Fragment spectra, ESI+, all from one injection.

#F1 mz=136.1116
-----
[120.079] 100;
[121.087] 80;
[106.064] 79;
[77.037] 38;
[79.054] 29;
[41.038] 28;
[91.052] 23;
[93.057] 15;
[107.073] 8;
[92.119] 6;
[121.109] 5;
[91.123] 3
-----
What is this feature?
Ion formula C9H14N+; adduct and structure open. A better scan would help confirm this. (p = 0.98). Observed at 841 s.
Annotated peaks: 41.038 C3H5+ (C6H9N lost); 79.054 C6H7+ (C3H7N lost); 93.057 C6H7N+•; 106.064 C7H8N+ (C2H6 lost); 120.079 C8H10N+ (CH4 lost)

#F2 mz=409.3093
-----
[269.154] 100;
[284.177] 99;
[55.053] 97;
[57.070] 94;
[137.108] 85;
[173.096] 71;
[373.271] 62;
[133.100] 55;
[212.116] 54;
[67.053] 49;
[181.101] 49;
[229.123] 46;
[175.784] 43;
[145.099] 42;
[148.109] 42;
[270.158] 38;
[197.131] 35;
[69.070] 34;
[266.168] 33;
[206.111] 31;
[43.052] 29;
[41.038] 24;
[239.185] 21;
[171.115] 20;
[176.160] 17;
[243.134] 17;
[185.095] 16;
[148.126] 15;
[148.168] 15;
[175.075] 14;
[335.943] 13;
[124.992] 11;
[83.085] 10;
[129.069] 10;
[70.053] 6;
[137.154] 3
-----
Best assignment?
Fragments with one fitting formula: 137.108 C8H13N2+, 129.069 C10H9+, 83.085 C6H11+, 69.070 C5H9+, 57.070 C4H9+, 55.053 C4H7+, 41.038 C3H5+. Formula: undetermined. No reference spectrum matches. Observed at 848 s.

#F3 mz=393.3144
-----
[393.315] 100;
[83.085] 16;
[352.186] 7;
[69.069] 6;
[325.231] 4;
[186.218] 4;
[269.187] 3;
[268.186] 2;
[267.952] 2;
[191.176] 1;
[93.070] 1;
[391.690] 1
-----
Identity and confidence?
Ion formula probably C28H41O+. Another ion of the same compound would help confirm this. (p = 0.82). Observed at 845 s.
Annotated peaks: 69.069 C5H9+; 83.085 C6H11+; 93.070 C7H9+; 393.315 C28H41O+ precursor

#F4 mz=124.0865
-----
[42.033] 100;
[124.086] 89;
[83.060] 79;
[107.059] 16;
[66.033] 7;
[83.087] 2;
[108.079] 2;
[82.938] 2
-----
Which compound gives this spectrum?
Ion formula C6H10N3+; adduct and structure open. A better scan would help confirm this. (p = 0.96). Observed at 835 s.
Annotated peaks: 42.033 C2H4N+ (C4H6N2 lost); 66.033 C4H4N+ (C2H6N2 lost); 83.060 C4H7N2+ (C2H3N lost); 124.086 C6H10N3+ precursor

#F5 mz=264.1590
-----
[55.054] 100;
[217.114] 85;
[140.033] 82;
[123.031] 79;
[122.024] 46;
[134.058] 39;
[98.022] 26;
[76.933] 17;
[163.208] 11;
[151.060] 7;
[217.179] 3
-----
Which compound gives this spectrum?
Ion C15H22NO3+, likely [M+H]+ of C15H21NO3; structure open. (p = 0.83). Observed at 850 s.
Chance of each structure for C15H21NO3 [M+H]+: Pyridoxatin, C=CC1CC(C)CC(C)C1c1c(O)ccn(O)c1=O (0.29); C=CC1CC(C)CC(C)C1c1c(O)n(O)ccc1=O (0.04); other (0.67)
Annotated peaks: 55.054 C4H7+; 123.031 C6H5NO2+•; 140.033 C6H6NO3+ (C9H16 lost)

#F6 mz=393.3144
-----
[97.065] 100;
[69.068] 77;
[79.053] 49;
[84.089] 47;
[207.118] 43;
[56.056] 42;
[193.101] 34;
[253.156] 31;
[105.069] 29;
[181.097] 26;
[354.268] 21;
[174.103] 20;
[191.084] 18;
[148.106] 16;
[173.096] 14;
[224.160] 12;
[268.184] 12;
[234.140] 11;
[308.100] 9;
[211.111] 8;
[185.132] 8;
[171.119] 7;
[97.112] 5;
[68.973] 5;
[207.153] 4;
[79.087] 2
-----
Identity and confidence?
Ion formula probably C28H41O+. Another ion of the same compound would help confirm this. Observed at 845 s.

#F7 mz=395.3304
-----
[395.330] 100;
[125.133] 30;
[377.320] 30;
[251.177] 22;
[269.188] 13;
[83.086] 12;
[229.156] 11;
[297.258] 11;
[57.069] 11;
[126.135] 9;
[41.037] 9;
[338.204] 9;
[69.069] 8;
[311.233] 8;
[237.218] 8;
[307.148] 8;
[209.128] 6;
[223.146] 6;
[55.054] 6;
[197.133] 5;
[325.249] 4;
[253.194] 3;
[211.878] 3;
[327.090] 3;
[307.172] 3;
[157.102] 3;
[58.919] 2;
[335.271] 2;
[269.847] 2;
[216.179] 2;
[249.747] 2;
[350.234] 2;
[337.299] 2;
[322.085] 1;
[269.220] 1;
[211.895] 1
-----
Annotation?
Ion formula probably C28H43O+. Observed at 843 s.

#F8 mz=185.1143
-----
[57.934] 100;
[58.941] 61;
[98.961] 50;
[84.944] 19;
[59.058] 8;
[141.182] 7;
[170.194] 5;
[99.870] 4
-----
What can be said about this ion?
Reads as inorganic or metal-containing ion. (p = 0.80). Observed at 842 s.

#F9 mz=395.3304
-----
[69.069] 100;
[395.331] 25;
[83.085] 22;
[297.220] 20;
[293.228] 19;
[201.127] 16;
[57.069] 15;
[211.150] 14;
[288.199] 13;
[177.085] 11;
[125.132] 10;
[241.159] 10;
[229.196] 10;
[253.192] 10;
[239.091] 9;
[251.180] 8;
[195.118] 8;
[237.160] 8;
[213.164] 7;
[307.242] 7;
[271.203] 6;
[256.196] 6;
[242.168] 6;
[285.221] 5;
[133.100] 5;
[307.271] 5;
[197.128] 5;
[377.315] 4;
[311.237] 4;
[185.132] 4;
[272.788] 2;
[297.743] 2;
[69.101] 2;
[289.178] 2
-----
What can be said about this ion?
Ion formula probably C28H43O+. (p = 0.80). Observed at 843 s.
Annotated peaks: 57.069 C4H9+; 69.069 C5H9+; 83.085 C6H11+; 125.132 C9H17+; 133.100 C10H13+; 201.127 C14H17O+ (C14H26 lost); 213.164 C16H21+ (C12H22O lost); 241.159 C17H21O+ (C11H22 lost); 285.221 C20H29O+ (C8H14 lost); 297.220 C21H29O+ (C7H14 lost); 307.242 C23H31+ (C5H12O lost); 395.331 C28H43O+ precursor

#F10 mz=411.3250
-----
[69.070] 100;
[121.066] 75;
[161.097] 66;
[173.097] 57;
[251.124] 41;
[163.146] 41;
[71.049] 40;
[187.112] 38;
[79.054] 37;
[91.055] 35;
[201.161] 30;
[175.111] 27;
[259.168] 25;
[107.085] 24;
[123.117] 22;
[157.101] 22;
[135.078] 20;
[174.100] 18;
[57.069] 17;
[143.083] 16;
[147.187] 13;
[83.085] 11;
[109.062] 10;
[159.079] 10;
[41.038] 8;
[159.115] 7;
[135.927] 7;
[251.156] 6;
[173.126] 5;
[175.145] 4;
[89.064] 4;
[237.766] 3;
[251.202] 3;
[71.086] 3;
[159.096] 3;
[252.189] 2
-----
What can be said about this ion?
Ion formula C28H43O2+; adduct and structure open. Observed at 838 s.

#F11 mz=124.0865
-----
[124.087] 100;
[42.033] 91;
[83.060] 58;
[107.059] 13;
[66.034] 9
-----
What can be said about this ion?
Ion formula C6H10N3+; adduct and structure open. A better scan would help confirm this. (p = 0.98). Observed at 847 s.
Annotated peaks: 42.033 C2H4N+ (C4H6N2 lost); 66.034 C4H4N+ (C2H6N2 lost); 83.060 C4H7N2+ (C2H3N lost); 107.059 C6H7N2+ (NH3 lost); 124.087 C6H10N3+ precursor

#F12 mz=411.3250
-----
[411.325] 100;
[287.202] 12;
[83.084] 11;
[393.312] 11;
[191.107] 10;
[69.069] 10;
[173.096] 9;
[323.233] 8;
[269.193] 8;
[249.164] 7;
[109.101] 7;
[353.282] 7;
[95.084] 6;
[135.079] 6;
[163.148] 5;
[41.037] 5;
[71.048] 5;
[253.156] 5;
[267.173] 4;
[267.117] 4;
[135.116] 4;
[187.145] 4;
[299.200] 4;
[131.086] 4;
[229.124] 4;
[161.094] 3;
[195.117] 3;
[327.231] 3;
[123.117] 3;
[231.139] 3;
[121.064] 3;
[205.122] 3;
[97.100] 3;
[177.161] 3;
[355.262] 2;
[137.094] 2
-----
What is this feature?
Ion formula probably C28H43O2+. Observed at 835 s.

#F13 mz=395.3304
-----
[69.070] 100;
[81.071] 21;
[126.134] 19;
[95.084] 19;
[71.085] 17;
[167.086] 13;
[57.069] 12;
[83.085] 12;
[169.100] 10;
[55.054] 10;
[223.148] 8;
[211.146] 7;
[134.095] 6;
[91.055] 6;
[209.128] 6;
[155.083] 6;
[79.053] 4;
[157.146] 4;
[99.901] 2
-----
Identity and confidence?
Ion formula C28H43O+; adduct and structure open. Likely class: Steroids and steroid derivatives. A better scan would help confirm this. (p = 0.93). Observed at 843 s.
Chance of each structure: dehydroergosterol, CC(C)C(C)C=CC(C)C1CCC2C3=CC=C4CC(O)CCC4(C)C3=CCC21C as [M+H]+ (0.22); Cerevisterol, CC(C)C(C)C=CC(C)C1CCC2C3=CC(O)C4(O)CC(O)CCC4(C)C3CCC21C as [M+H-2H2O]+ (0.05); 5,6-Epoxyergosterol, CC(C)C(C)C=CC(C)C1CCC2C3=CC4OC45CC(O)CCC5(C)C3CCC21C as [M+H-H2O]+ (0.05); CC(C)C(C)C=CC(C)C1CCC2C3=C(C(O)CC21C)C1(C)CCC(O)CC1=CC3 as [M+H-H2O]+ (0.04); other (0.64)
Annotated peaks: 55.054 C4H7+; 57.069 C4H9+; 69.070 C5H9+; 71.085 C5H11+; 83.085 C6H11+; 95.084 C7H11+; 167.086 C13H11+; 169.100 C13H13+; 223.148 C17H19+ (C11H24O lost)

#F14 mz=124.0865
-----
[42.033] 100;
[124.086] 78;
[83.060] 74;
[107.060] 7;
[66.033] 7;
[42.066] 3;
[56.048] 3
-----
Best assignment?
Ion formula C6H10N3+; adduct and structure open. Likely class: Organonitrogen compounds. A better scan would help confirm this. (p = 0.98). Observed at 843 s.
Annotated peaks: 42.033 C2H4N+ (C4H6N2 lost); 66.033 C4H4N+ (C2H6N2 lost); 83.060 C4H7N2+ (C2H3N lost); 107.060 C6H7N2+ (NH3 lost); 124.086 C6H10N3+ precursor

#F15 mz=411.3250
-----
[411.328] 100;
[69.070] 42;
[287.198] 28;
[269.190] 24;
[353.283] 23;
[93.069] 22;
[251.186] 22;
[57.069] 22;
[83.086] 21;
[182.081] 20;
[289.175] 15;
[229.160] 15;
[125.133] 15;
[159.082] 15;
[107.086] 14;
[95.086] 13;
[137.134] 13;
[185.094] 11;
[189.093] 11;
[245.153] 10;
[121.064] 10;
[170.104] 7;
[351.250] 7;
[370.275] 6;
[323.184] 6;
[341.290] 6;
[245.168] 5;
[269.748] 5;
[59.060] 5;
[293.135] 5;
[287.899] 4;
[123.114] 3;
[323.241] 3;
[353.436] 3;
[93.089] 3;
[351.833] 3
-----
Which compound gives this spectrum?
Fragments with one fitting formula: 125.133 C9H17+, 95.086 C7H11+, 93.069 C7H9+, 83.086 C6H11+, 69.070 C5H9+, 59.060 C2H7N2+, 57.069 C4H9+. Formula: undetermined. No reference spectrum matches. Observed at 838 s.

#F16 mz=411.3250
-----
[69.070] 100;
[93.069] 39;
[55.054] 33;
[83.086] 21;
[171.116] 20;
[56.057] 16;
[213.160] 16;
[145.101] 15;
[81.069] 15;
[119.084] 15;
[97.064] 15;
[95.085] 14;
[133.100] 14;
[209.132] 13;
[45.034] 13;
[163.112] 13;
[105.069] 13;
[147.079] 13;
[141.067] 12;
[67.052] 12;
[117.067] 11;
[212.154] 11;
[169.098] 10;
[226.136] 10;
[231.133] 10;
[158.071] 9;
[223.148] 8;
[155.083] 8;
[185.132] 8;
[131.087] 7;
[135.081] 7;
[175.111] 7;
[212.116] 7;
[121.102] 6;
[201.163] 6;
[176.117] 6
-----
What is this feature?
Ion formula probably C28H43O2+. (p = 0.88). Observed at 833 s.
Annotated peaks: 45.034 C2H5O+; 55.054 C4H7+; 69.070 C5H9+; 83.086 C6H11+; 93.069 C7H9+; 95.085 C7H11+; 97.064 C6H9O+; 105.069 C8H9+; 119.084 C9H11+; 121.102 C9H13+; 133.100 C10H13+; 135.081 C9H11O+; 145.101 C11H13+; 147.079 C10H11O+; 163.112 C11H15O+; 171.116 C13H15+; 175.111 C12H15O+; 185.132 C14H17+; 201.163 C15H21+; 209.132 C16H17+; 223.148 C17H19+ (C11H24O2 lost)

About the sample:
Sample origin: Aspergillus section Flavi
Mass spectrometer: Agilent Quadrupole Time-of-Flight LC/MS
Run details: time: 7 days; material: agar culture plugs; extract: isopropanol:ethyl acetate (1:3) with 1% formic acid; medium: Czapek yeast agar (CYA)
Project: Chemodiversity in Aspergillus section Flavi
